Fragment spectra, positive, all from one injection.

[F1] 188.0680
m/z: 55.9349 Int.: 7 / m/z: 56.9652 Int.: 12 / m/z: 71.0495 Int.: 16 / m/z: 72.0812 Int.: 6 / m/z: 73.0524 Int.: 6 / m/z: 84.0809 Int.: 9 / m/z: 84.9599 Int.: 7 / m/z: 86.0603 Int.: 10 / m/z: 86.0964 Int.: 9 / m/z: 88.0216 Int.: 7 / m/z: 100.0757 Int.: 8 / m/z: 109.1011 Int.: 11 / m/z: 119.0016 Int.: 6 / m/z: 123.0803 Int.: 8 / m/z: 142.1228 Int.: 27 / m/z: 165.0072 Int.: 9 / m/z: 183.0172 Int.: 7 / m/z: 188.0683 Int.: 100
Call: Ion formula C9H11NNaO2+; adduct and structure open. This ion alone may not settle the call. RT 30 s.

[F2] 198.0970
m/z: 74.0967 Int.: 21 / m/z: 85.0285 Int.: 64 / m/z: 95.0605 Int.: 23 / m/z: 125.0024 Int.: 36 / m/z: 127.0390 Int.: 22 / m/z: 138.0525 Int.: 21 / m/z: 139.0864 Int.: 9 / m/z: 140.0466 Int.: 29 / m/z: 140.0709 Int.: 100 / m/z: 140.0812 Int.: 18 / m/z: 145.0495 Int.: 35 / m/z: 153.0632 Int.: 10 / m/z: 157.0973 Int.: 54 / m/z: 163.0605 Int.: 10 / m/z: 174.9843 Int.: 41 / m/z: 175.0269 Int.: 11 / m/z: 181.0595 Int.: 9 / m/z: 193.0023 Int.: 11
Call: Best ion formula, uncertain: C6H16NO6+. A better scan would help confirm this. Some main peaks are unassigned, so the spectrum may be mixed. RT 29 s.

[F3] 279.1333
m/z: 56.0499 Int.: 10 = C3H6N+ / m/z: 84.0445 Int.: 25 = C4H6NO+ / m/z: 86.0601 Int.: 12 = C4H8NO+ / m/z: 102.0549 Int.: 4 = C4H8NO2+ / m/z: 104.0528 Int.: 36 / m/z: 116.0706 Int.: 6 = C5H10NO2+ / m/z: 120.0808 Int.: 92 = C8H10N+ / m/z: 130.0498 Int.: 11 = C5H8NO3+ / m/z: 132.0655 Int.: 100 = C5H10NO3+ / m/z: 133.0317 Int.: 38 / m/z: 136.0760 Int.: 5 = C8H10NO+ / m/z: 150.0584 Int.: 59 / m/z: 168.0657 Int.: 5 = C8H10NO3+ / m/z: 204.0436 Int.: 4 / m/z: 216.0694 Int.: 6 / m/z: 262.0750 Int.: 5 / m/z: 279.1335 Int.: 14 = C14H19N2O4+ (precursor)
Call: [M+H]+ of C14H18N2O4; probably NC(Cc1ccccc1)C(=O)N1CC(O)CC1C(=O)O or a near isomer. Class: Carboxylic acids and derivatives. Estimated probability 0.76. RT 32 s.
Candidates for C14H18N2O4 [M+H]+, with the chance of each: NC(Cc1ccccc1)C(=O)N1CC(O)CC1C(=O)O, p=0.76; something else, p=0.24

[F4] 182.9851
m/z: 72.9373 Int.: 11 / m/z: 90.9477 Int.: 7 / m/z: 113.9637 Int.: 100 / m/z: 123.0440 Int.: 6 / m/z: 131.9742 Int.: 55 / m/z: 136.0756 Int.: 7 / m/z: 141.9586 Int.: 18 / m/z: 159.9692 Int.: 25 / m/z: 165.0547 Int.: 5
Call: Reads as inorganic or metal-containing ion. Estimated probability 0.80. RT 36 s.

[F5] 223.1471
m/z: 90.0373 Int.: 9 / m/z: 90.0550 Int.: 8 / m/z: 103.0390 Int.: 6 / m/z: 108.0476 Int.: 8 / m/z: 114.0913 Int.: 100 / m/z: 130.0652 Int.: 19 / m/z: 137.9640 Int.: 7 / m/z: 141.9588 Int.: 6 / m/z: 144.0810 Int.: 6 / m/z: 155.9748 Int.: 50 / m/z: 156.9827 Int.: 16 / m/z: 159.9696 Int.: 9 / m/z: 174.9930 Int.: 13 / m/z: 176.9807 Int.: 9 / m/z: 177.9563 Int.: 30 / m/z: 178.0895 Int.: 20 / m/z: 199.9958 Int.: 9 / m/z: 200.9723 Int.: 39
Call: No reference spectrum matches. Formula: undetermined. Precursor loses C2H7N to 178.0895. By mass alone: 90.0550 C3H8NO2+. RT 35 s.

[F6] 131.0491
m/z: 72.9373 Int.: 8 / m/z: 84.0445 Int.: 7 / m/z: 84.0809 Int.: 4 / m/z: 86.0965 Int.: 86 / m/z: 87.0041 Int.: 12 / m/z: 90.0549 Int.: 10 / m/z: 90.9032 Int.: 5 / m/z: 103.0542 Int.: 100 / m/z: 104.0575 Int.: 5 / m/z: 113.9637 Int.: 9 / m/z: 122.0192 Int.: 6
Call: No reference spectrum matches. Formula: undetermined. Precursor loses CO to 103.0542. By mass alone: 103.0542 C8H7+. RT 31 s.

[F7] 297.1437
m/z: 84.0808 Int.: 3 = C5H10N+ / m/z: 86.0965 Int.: 3 = C5H12N+ / m/z: 126.0550 Int.: 7 = C6H8NO2+ / m/z: 130.0862 Int.: 3 = C6H12NO2+ / m/z: 192.1018 Int.: 50 = C11H14NO2+ / m/z: 193.1050 Int.: 3 / m/z: 194.1174 Int.: 7 = C11H16NO2+ / m/z: 210.1126 Int.: 10 = C11H16NO3+ (loss of C3H5NO2) / m/z: 255.1335 Int.: 12 = C12H19N2O4+ (loss of C2H2O) / m/z: 279.1336 Int.: 2 = C14H19N2O4+ (loss of H2O) / m/z: 297.1438 Int.: 100 = C14H21N2O5+ (precursor)
Call: Ion C14H21N2O5+, likely [M+H]+ of C14H20N2O5; structure open. Class: Carboxylic acids and derivatives. Estimated probability 0.86. RT 32 s.
Candidates for C14H20N2O5 [M+H]+, with the chance of each: CC(=O)NC(CCCCn1cc(O)c(=O)cc1C)C(=O)O (in silico), p=0.10; CC(=O)NC(CCCCn1ccc(=O)c(O)c1C)C(=O)O (in silico), p=0.05; CC(=O)NC(CCCCNCC(=O)c1ccco1)C(=O)O (in silico), p=0.03; something else, p=0.82

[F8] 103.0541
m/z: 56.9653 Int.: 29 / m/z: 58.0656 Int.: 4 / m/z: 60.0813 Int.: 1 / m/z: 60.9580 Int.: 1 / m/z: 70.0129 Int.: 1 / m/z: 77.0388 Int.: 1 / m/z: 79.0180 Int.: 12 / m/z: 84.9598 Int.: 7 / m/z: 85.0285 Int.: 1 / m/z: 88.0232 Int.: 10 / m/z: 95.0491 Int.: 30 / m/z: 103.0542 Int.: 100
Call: Best ion formula, uncertain: C8H7+. May be an in-source fragment. RT 30 s.

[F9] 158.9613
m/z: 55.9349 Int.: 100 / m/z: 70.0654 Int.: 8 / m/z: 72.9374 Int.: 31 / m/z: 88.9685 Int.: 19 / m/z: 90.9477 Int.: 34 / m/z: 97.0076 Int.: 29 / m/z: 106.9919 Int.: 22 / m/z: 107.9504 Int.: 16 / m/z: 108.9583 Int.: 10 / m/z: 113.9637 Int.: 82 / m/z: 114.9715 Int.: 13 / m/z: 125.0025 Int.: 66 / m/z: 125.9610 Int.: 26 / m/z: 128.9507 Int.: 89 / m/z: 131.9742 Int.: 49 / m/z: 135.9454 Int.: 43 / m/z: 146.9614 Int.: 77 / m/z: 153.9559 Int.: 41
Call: Reads as inorganic or metal-containing ion. Estimated probability 0.80. RT 35 s.

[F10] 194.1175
m/z: 58.0656 Int.: 16 = C3H8N+ / m/z: 89.0597 Int.: 10 / m/z: 107.0491 Int.: 3 = C7H7O+ (loss of C4H9NO) / m/z: 133.0858 Int.: 3 / m/z: 135.0440 Int.: 53 = C8H7O2+ (loss of C3H9N) / m/z: 170.9726 Int.: 3 / m/z: 194.1175 Int.: 100 = C11H16NO2+ (precursor)
Call: Tentatively (4-carboxyphenyl)methyl-trimethylazanium, C[N+](C)(C)Cc1ccc(C(=O)O)cc1 (C11H16NO2, [M]+). Estimated probability 0.55. RT 36 s.
Candidates for C11H16NO2 [M]+, with the chance of each: (4-carboxyphenyl)methyl-trimethylazanium, C[N+](C)(C)Cc1ccc(C(=O)O)cc1, p=0.55; (3-carboxyphenyl)methyl-trimethylazanium, C[N+](C)(C)Cc1cccc(C(=O)O)c1, p=0.06; something else, p=0.39

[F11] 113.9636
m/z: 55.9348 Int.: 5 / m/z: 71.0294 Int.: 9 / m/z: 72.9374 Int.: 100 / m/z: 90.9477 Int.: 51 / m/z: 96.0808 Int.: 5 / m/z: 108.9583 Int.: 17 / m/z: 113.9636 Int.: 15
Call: Likely iron adduct ion: FeC2H4NO+. Estimated probability 0.97. RT 35 s.

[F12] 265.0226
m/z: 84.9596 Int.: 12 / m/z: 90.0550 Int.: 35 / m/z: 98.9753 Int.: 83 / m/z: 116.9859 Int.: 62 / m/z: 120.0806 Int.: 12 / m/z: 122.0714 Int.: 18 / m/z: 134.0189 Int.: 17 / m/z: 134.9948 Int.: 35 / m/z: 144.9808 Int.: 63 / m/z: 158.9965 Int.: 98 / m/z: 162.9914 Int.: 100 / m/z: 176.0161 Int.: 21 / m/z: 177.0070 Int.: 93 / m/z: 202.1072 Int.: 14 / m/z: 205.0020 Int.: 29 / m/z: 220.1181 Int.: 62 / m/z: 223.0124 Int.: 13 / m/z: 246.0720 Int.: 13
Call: Likely calcium adduct ion: CaC7H13O8+. A better scan would help confirm this. Estimated probability 0.90. RT 32 s.

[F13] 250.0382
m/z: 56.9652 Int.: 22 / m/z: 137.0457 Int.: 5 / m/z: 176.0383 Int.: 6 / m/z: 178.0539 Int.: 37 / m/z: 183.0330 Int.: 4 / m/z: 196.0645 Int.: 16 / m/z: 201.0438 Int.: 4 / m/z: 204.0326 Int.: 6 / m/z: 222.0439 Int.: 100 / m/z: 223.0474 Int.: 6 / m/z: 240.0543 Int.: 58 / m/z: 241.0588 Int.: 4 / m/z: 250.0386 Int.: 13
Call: Likely calcium adduct ion: CaC10H12NO4+. Estimated probability 0.94. RT 31 s.

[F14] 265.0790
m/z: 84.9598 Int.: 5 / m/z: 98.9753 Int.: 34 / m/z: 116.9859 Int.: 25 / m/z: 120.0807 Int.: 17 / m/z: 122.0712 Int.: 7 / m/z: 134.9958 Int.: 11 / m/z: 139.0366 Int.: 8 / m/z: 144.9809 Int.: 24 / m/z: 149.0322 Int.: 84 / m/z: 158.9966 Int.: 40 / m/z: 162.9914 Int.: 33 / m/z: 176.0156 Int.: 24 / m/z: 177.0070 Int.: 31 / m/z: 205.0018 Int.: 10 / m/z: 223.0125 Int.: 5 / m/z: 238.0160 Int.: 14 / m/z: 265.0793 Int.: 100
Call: Likely Thymidine, Cc1cn(C2CC(O)C(CO)O2)c(=O)[nH]c1=O (C10H14N2O5, [M+Na]+). RT 30 s.

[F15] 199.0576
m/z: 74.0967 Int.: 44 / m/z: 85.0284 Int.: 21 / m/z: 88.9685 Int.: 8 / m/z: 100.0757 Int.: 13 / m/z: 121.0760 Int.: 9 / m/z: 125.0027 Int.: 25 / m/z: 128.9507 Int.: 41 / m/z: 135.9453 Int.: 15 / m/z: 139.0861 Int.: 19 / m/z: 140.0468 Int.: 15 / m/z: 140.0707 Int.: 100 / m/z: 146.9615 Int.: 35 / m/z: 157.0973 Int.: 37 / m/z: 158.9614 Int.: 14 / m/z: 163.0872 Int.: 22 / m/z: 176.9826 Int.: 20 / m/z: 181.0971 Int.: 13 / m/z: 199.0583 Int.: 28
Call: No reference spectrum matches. Formula: undetermined. By mass alone: 85.0284 C4H5O2+. RT 29 s.
